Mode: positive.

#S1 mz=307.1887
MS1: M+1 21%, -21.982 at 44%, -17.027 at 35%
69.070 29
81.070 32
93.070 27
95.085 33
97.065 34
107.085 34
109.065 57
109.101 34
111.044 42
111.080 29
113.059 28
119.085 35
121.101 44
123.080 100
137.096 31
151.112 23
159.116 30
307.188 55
Tentative composition C16H28NaO4+. Another ion of the same compound would help confirm this. Estimated probability 0.79. RT 13.0 min. CE 35.
Annotated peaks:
307.188 C16H28NaO4+ (precursor)
159.116 C12H15+
151.112 C10H15O+
137.096 C9H13O+
123.080 C8H11O+
121.101 C9H13+
119.085 C9H11+
113.059 C6H9O2+
111.080 C7H11O+
111.044 C6H7O2+
109.101 C8H13+
109.065 C7H9O+
107.085 C8H11+
97.065 C6H9O+
95.085 C7H11+
93.070 C7H9+
81.070 C6H9+
69.070 C5H9+

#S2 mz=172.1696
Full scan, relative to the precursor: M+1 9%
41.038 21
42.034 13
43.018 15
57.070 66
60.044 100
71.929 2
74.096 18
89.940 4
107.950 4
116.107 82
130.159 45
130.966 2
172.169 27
Tentatively N,N-Dibutylacetamide, CCCCN(CCCC)C(C)=O (C10H21NO, [M+H]+). Estimated probability 0.69. RT 13.0 min. CE 35.
Annotated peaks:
172.169 C10H22NO+ (precursor)
130.159 C8H20N+ (loss of C2H2O)
116.107 C6H14NO+ (loss of C4H8)
74.096 C4H12N+ (loss of C6H10O)
60.044 C2H6NO+
57.070 C4H9+
43.018 C2H3O+
42.034 C2H4N+
41.038 C3H5+
Possible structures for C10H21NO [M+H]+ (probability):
N,N-Dibutylacetamide, CCCCN(CCCC)C(C)=O, p=69%
not listed, p=31%

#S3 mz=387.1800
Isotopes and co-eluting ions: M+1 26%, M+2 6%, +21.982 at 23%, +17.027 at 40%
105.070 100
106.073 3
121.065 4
Tentatively Cc1ccc(C2OC3COC(c4ccc(C)cc4)OC3C(C(O)CO)O2)cc1 (C22H26O6, [M+H]+). Estimated probability 0.51. RT 13.0 min. CE 20.
Annotated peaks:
105.070 C8H9+
Possible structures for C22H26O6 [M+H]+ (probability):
Cc1ccc(C2OC3COC(c4ccc(C)cc4)OC3C(C(O)CO)O2)cc1, p=51%
Cc1ccc(C2OCC(C3OC(c4ccc(C)cc4)OC3C(O)CO)O2)cc1, p=5%
Cc1ccc(C2OCC(C(O)C(O)C3COC(c4ccc(C)cc4)O3)O2)cc1, p=4%
not listed, p=40%

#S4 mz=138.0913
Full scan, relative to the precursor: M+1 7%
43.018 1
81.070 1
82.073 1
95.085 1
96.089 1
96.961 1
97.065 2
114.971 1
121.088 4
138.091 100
Tentative composition C8H12NO+. Estimated probability 0.82. RT 13.1 min. CE 20.
Annotated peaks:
138.091 C8H12NO+ (precursor)
121.088 C8H11N+•
97.065 C6H9O+ (loss of C2H3N)
95.085 C7H11+ (loss of HNCO)
81.070 C6H9+ (loss of C2H3NO)
43.018 C2H3O+ (loss of C6H9N)

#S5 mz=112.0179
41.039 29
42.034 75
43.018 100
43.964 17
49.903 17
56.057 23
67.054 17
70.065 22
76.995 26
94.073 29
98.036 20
No formula scored well. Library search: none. RT 13.2 min. CE 35.

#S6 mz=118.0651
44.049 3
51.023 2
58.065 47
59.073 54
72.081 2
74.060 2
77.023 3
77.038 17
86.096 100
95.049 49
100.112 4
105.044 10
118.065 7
Ion formula C8H8N+; adduct and structure open. Much of the strong signal is not assigned to this ion. The spectrum may be mixed. RT 13.2 min. CE 35.

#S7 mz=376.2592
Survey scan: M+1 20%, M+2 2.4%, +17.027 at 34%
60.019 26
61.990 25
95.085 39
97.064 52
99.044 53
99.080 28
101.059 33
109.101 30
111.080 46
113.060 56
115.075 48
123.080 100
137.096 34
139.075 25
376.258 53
Ion C21H34N3O3+, likely [M+H]+ of C21H33N3O3; structure open. This scan alone may not settle the call. Estimated probability 0.84. RT 13.2 min. CE 20.
Annotated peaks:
376.258 C21H34N3O3+ (precursor)
139.075 C8H11O2+
137.096 C9H13O+
123.080 C8H11O+
115.075 C6H11O2+
113.060 C6H9O2+
111.080 C7H11O+
109.101 C8H13+
101.059 C5H9O2+
99.080 C6H11O+
99.044 C5H7O2+
97.064 C6H9O+
95.085 C7H11+
Possible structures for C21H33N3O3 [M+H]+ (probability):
CC(C)(C)C(=O)Nc1cc(NC(=O)C(C)(C)C)cc(NC(=O)C(C)(C)C)c1, p=42%
CC(C)(C)C(=O)Nc1ccc(NC(=O)C(C)(C)C)c(NC(=O)C(C)(C)C)c1, p=5%
CC(C)(C)C(=O)Nc1cccc(NC(=O)C(C)(C)C)c1NC(=O)C(C)(C)C, p=4%
CC(C)CC(=O)Nc1cc(NC(=O)C(C)(C)C)cc(NC(=O)C(C)(C)C)c1, p=4%
N-[3,5-bis(2-methylbutanoylamino)phenyl]-2-methylbutanamide, CCC(C)C(=O)Nc1cc(NC(=O)C(C)CC)cc(NC(=O)C(C)CC)c1, p=3%
not listed, p=42%

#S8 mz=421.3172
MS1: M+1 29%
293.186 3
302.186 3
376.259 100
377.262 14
Tentative composition C23H41N4O3+. This scan alone may not settle the call. Estimated probability 0.81. RT 13.2 min. CE 35.
Annotated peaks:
376.259 C21H34N3O3+ (loss of C2H7N)

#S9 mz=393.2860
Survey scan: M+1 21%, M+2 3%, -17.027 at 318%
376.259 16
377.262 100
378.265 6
Tentative composition C21H37N4O3+. Another ion of the same compound would help confirm this. Much of the strong signal is not assigned to this ion. RT 13.2 min. CE 20.

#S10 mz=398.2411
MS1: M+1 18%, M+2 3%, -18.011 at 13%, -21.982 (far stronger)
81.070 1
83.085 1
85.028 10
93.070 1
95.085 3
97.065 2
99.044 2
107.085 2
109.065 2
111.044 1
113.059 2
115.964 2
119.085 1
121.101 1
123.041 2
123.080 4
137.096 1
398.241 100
Ion C21H33N3NaO3+, likely [M+Na]+ of C21H33N3O3; structure open. Another ion of the same compound would help confirm this. Estimated probability 0.84. RT 13.2 min. CE 45.
Annotated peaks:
398.241 C21H33N3NaO3+ (precursor)
137.096 C9H13O+
123.080 C8H11O+
123.041 C5H8NaO2+
121.101 C9H13+
119.085 C9H11+
113.059 C6H9O2+
111.044 C6H7O2+
109.065 C7H9O+
107.085 C8H11+
99.044 C5H7O2+
97.065 C6H9O+
95.085 C7H11+
93.070 C7H9+
85.028 C4H5O2+
83.085 C6H11+
81.070 C6H9+

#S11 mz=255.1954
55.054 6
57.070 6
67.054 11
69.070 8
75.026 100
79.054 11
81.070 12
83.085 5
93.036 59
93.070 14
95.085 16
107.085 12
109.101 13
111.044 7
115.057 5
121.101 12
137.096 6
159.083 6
Tentative composition C15H27O3+. Much of the strong signal is not assigned to this ion. The spectrum may be mixed. RT 13.2 min. CE 35.

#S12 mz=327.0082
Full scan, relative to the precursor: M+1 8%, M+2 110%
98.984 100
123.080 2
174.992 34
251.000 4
Tentative composition C9H19Cl3O4P+. Estimated probability 0.80. RT 13.3 min. CE 20.
Possible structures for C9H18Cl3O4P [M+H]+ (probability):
Tris(2-chloropropyl) phosphate, CC(Cl)COP(=O)(OCC(C)Cl)OCC(C)Cl, p=19%
Tris(1-chloro-2-propyl)phosphate, CC(CCl)OP(=O)(OC(C)CCl)OC(C)CCl, p=17%
bis(1-chloropropan-2-yl) 2-chloropropyl phosphate, CC(Cl)COP(=O)(OC(C)CCl)OC(C)CCl, p=6%
1-chloropropan-2-yl bis(2-chloropropyl) phosphate, CC(Cl)COP(=O)(OCC(C)Cl)OC(C)CCl, p=4%
Tris(3-chloropropyl) phosphate, O=P(OCCCCl)(OCCCCl)OCCCCl, p=4%
not listed, p=50%

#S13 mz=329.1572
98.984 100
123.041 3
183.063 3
Candidate ion formulas, none certain: C14H26NaO7+ (score 0.57, explains 95%). If right, neutral C14H26O7, [M+Na]+. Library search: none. The spectrum may be mixed. RT 13.3 min. CE 35.

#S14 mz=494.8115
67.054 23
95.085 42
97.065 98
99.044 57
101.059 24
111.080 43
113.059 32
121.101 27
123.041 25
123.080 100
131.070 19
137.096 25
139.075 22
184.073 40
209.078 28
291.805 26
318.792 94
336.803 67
Fragments with one fitting formula: 137.096 C9H13O+, 131.070 C6H11O3+, 123.080 C8H11O+, 121.101 C9H13+, 113.059 C6H9O2+, 111.080 C7H11O+, 101.059 C5H9O2+, 99.044 C5H7O2+, 97.065 C6H9O+, 95.085 C7H11+, 67.054 C5H7+. No formula scored well. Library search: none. RT 13.3 min. CE 35.

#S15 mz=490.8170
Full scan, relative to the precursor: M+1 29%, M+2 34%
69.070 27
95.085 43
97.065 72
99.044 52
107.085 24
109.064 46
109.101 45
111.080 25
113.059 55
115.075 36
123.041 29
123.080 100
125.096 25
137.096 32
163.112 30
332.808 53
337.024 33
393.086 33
Fragments with one fitting formula: 163.112 C11H15O+, 137.096 C9H13O+, 125.096 C8H13O+, 123.080 C8H11O+, 115.075 C6H11O2+, 113.059 C6H9O2+, 111.080 C7H11O+, 109.101 C8H13+, 109.064 C7H9O+, 107.085 C8H11+, 99.044 C5H7O2+, 97.065 C6H9O+, 95.085 C7H11+, 69.070 C5H9+. No formula scored well. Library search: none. RT 13.3 min. CE 35.

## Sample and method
Sample origin: Homo sapiens
MS platform: Thermo Orbitrap Fusion Lumos Tribrid
Run details: health: leukemia, short-term responder to CD19 CAR T therapy; treatment: rapamycin (mTOR inhibitor); method: reversed-phase positive mode; material: CAR-T cells; outcome: Short term responders
Data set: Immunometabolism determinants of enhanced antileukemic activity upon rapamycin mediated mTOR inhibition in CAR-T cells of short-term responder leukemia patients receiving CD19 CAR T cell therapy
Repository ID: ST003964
